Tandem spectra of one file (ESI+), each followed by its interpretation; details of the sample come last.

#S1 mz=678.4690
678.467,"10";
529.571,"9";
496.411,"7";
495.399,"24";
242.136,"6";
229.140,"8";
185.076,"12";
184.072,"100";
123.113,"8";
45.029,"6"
Best ion formula, uncertain: C35H69NO9P+. Class: Glycerophospholipids. Retention time: 650 s.
Fragment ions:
- 184.072 C5H15NO4P+
- 242.136 C12H20NO4+
- 678.467 precursor

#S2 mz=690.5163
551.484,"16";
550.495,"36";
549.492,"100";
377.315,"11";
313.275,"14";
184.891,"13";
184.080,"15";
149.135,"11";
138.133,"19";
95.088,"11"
No confident formula. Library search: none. Retention time: 793 s.

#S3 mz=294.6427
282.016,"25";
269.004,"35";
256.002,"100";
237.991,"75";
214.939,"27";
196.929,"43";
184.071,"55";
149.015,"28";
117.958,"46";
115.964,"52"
No confident formula. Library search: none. Retention time: 524 s.

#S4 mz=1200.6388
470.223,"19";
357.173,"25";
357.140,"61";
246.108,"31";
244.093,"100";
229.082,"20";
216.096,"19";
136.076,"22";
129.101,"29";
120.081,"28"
Small ions: 120.081 C8H10N+. Possible markers: 120.081 (phenylalanine immonium). No confident formula. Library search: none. Retention time: 420 s.

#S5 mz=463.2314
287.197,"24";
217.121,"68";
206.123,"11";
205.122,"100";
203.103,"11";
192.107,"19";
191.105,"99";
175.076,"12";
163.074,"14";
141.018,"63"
Best ion formula, uncertain: C25H35O8+. Retention time: 446 s.
Fragment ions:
- 141.018 C6H5O4+
- 163.074 C10H11O2+
- 175.076 C11H11O2+
- 191.105 C12H15O2+
- 205.122 C13H17O2+
- 217.121 C14H17O2+
- 287.197 C19H27O2+

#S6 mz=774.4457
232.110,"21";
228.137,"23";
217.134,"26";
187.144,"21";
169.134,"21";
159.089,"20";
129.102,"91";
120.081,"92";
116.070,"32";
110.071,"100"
Small ions: 169.134 C9H17N2O+, 120.081 C8H10N+, 116.070 C5H10NO2+. Possible markers: 120.081 (phenylalanine immonium). No confident formula. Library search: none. Retention time: 416 s.

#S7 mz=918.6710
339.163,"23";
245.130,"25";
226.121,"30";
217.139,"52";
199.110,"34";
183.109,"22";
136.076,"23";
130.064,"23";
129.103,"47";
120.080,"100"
Small ions: 129.103 C6H13N2O+, 120.080 C8H10N+. Possible markers: 120.080 (phenylalanine immonium). No confident formula. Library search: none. Retention time: 489 s.

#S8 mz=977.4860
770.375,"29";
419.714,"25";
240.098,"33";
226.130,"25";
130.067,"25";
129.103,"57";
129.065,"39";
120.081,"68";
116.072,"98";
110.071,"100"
Small ions: 129.103 C6H13N2O+, 120.081 C8H10N+, 116.072 C5H10NO2+. Possible markers: 120.081 (phenylalanine immonium). No confident formula. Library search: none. Retention time: 414 s.

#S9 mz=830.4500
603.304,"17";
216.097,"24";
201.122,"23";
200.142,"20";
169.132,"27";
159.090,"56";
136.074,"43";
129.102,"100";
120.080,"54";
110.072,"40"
Small ions: 120.080 C8H10N+. Possible markers: 120.080 (phenylalanine immonium). No confident formula. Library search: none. Retention time: 432 s.

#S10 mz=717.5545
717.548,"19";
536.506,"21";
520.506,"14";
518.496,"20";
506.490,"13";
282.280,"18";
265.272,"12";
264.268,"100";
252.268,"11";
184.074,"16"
Candidate ion formulas, none certain: C39H78N2O7P+ (score 0.08, explains 84%). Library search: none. Retention time: 766 s.

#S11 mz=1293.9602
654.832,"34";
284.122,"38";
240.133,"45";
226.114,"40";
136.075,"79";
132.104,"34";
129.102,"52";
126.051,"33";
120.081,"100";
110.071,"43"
Small ions: 120.081 C8H10N+. Possible markers: 120.081 (phenylalanine immonium). No confident formula. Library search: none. Retention time: 413 s.

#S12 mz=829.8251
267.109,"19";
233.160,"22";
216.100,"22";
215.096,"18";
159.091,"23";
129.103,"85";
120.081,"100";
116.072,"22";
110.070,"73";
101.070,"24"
Small ions: 129.103 C6H13N2O+, 120.081 C8H10N+, 101.070 C4H9N2O+. Possible markers: 120.081 (phenylalanine immonium). No confident formula. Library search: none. Retention time: 416 s.

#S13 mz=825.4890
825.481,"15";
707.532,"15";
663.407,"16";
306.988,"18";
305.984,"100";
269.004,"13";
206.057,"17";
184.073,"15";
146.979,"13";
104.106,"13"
Small ions: 104.106 C5H14NO+. No confident formula. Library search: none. Retention time: 764 s.

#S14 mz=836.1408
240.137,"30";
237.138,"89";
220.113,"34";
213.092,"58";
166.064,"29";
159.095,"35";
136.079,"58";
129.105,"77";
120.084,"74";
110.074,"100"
No confident formula. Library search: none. Retention time: 409 s.

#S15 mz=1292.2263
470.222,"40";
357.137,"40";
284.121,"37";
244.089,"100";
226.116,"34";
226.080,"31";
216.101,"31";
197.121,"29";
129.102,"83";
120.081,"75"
Small ions: 120.081 C8H10N+. Possible markers: 120.081 (phenylalanine immonium). No confident formula. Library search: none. Retention time: 424 s.

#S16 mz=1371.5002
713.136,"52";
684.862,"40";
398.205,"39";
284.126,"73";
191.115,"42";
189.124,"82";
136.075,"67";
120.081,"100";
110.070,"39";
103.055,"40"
Small ions: 120.081 C8H10N+, 103.055 C8H7+. Possible markers: 120.081 (phenylalanine immonium). No confident formula. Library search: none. Retention time: 416 s.

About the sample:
Organism: Homo sapiens
Mass spectrometer: maXis
Material: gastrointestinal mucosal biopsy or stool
Method: aqueous extract, maXis
Data set: Human dataset
